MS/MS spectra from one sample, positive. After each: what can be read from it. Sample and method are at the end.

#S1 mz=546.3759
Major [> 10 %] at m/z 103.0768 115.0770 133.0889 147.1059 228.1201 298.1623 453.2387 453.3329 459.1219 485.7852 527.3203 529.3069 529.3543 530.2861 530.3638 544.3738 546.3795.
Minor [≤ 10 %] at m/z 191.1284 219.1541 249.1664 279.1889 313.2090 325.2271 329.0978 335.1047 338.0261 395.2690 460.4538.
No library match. Ranked ion formulas (unconfirmed): C32H52NO6+, score 0.09. By mass alone: 115.0770 C6H11O2+, 103.0768 C5H11O2+. RT 3.7 min.

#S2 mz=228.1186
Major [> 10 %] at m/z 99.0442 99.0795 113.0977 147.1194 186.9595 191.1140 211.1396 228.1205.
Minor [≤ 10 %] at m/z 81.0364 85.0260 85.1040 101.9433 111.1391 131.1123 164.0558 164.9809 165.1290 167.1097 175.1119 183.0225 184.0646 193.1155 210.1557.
Ion formula probably C9H19NNaO4+. Another ion of the same compound would help confirm this. RT 3.8 min.

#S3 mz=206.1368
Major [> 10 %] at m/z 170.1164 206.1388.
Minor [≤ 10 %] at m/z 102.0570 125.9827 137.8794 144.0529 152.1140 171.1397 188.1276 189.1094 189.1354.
[M+H]+ of C9H19NO4; best candidate, uncertain: Dexpanthenol, CC(C)(CO)C(O)C(=O)NCCCO. RT 3.8 min.
Peaks: 170.1164 = C9H16NO2+ (loss of 2 H2O); 188.1276 = C9H18NO3+ (loss of H2O); 206.1388 = precursor
Possible structures for C9H19NO4 [M+H]+ (probability): Dexpanthenol, CC(C)(CO)C(O)C(=O)NCCCO (0.61); not listed (0.39)

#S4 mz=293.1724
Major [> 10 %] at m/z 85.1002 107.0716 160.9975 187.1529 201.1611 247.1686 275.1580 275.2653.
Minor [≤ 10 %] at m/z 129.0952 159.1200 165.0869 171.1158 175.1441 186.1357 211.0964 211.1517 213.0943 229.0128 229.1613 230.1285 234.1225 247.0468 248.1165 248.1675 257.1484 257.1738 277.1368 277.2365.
Ion formula probably C17H25O4+. RT 3.9 min.
Peaks: 85.1002 = C6H13+; 107.0716 = C4H11O3+; 171.1158 = C13H15+; 201.1611 = C15H21+ (loss of C2H4O4); 211.0964 = C11H15O4+ (loss of C6H10); 247.1686 = C16H23O2+ (loss of CH2O2)

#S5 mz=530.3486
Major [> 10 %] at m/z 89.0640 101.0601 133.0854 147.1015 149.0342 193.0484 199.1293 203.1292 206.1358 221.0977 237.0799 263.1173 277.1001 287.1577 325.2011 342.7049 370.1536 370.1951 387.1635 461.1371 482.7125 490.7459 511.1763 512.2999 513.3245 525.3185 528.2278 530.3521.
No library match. No formula scored well. Neutral losses: NH3 to 513.3245. RT 4.0 min.

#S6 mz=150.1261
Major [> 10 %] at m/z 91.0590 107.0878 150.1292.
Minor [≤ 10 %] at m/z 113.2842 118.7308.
Ion formula C10H16N+; adduct and structure open. This scan alone may not settle the call. RT 4.0 min.

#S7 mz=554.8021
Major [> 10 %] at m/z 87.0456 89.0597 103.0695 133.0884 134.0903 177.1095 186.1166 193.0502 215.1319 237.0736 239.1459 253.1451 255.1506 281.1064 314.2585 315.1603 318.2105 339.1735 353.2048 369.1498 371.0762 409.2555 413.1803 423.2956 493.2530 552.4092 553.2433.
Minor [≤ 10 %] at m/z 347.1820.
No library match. No formula scored well. By mass alone: 89.0597 C4H9O2+, 87.0456 C4H7O2+. Often a marker: 89.0597 (polyethylene glycol unit); isomers are possible. RT 4.0 min.

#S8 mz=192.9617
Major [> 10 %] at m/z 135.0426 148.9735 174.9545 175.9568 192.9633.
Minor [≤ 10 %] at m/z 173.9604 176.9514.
Reads as inorganic or metal-containing ion. RT 4.0 min.

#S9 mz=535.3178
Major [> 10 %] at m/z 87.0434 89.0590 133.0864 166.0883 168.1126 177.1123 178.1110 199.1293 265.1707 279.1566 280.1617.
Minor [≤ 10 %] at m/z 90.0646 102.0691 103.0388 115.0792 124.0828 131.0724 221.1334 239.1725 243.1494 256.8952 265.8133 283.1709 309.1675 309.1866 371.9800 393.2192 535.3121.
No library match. No formula scored well. By mass alone: 89.0590 C4H9O2+, 87.0434 C4H7O2+. Often a marker: 89.0590 (polyethylene glycol unit); isomers are possible. RT 4.0 min.

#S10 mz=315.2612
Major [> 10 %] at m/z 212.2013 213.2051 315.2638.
[M+H]+ of C17H34N2O3; best candidate, uncertain: 2-[3-(decanoylamino)propyl-dimethylazaniumyl]acetate, CCCCCCCCCC(=O)NCCC[N+](C)(C)CC(=O)[O-]. RT 4.0 min.
Peaks: 212.2013 = C13H26NO+; 315.2638 = precursor
Possible structures for C17H34N2O3 [M+H]+ (probability): 2-[3-(decanoylamino)propyl-dimethylazaniumyl]acetate, CCCCCCCCCC(=O)NCCC[N+](C)(C)CC(=O)[O-] (0.52); not listed (0.48)

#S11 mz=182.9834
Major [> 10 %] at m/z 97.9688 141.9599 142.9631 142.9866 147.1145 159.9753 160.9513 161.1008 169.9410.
Reads as inorganic or metal-containing ion. This scan alone may not settle the call. RT 4.1 min.

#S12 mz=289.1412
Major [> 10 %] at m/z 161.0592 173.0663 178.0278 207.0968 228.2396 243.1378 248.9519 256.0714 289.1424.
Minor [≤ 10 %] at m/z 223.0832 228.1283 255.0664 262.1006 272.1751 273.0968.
Ion formula probably C17H21O4+. This scan alone may not settle the call. RT 4.1 min.

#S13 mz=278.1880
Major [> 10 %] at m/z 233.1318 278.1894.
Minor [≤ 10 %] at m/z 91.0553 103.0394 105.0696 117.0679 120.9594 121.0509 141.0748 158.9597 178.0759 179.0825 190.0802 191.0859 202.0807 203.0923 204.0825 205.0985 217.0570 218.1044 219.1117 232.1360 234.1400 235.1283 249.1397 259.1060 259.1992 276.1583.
Ion formula probably C20H24N+. Class: Dibenzocycloheptenes. RT 4.1 min.
Peaks: 91.0553 = C7H7+; 105.0696 = C8H9+; 117.0679 = C9H9+; 191.0859 = C15H11+ (loss of C5H13N); 205.0985 = C16H13+ (loss of C4H11N); 233.1318 = C18H17+ (loss of C2H7N); 278.1894 = precursor

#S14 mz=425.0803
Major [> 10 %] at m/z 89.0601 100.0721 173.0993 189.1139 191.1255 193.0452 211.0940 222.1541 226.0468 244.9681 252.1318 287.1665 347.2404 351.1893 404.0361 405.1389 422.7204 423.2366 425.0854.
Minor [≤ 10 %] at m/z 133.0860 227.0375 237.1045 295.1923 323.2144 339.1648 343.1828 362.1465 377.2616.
Ion formula probably C20H18NaO9+. Another ion of the same compound would help confirm this. RT 4.2 min.

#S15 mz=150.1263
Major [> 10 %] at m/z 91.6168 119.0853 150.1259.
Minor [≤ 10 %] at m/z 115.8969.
Ion formula probably C10H16N+. This scan alone may not settle the call. RT 4.3 min.
Peaks: 119.0853 = C9H11+ (loss of CH5N); 150.1259 = precursor

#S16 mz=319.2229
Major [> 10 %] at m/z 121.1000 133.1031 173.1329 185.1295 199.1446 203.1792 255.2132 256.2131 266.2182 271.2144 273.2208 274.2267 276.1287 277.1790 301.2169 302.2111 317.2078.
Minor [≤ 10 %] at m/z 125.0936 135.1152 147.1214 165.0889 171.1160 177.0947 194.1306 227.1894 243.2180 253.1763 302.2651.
Ion formula C20H31O3+; adduct and structure open. This scan alone may not settle the call. RT 4.3 min.
Peaks: 121.1000 = C9H13+; 135.1152 = C10H15+; 165.0889 = C10H13O2+; 171.1160 = C13H15+; 173.1329 = C13H17+; 203.1792 = C15H23+; 255.2132 = C19H27+ (loss of CH2O2 + H2O); 273.2208 = C19H29O+ (loss of CH2O2); 277.1790 = C17H25O3+ (loss of C3H6); 301.2169 = C20H29O2+ (loss of H2O)
Possible structures for C20H30O3 [M+H]+ (probability): Isosteviol, CC12CCC3C(CCC4C(C)(C(=O)O)CCCC34C)(CC1=O)C2 (0.20); Steviol, C=C1CC23CCC4C(C)(C(=O)O)CCCC4(C)C2CCC1(O)C3 (0.03); not listed (0.77)

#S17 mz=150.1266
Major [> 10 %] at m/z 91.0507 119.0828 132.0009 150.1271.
Ion formula C10H16N+; adduct and structure open. This scan alone may not settle the call. RT 4.3 min.

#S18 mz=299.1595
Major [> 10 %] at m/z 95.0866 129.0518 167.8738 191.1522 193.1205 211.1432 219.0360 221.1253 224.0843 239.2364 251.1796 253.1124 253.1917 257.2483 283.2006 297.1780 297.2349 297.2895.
Ion formula C17H24NaO3+; adduct and structure open. Another ion of the same compound would help confirm this. Some main peaks are unassigned, so the spectrum may be mixed. RT 4.3 min.

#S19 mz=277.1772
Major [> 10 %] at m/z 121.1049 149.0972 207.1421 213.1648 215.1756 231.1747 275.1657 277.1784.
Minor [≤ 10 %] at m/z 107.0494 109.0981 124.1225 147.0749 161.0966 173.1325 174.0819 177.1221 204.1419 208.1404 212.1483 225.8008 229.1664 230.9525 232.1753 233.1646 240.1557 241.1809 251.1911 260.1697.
Ion formula C17H25O3+; adduct and structure open. This scan alone may not settle the call. RT 4.3 min.

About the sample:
Organism or sample type: Homo sapiens
Mass spectrometer: maXis
Preparation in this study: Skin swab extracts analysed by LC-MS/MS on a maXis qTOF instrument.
Run details: material: skin swab extract
Study: skin swabs
Keywords: skin swabs, lesions
MassIVE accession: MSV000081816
